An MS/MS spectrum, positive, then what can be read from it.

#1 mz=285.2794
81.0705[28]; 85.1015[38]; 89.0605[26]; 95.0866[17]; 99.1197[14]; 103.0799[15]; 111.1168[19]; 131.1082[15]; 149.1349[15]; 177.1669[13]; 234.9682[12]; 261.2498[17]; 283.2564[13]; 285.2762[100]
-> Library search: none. No confident formula. Low-mass fragments fit 111.1168 C8H15+, 89.0605 C4H9O2+, 85.1015 C6H13+, 81.0705 C6H9+. Observed at 0.5 min.

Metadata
Acquired on: maXis
Sample metadata: run type: blank; method: C18 reverse phase, positive ESI, maXis Impact HD
Data set: HMP cultures full set
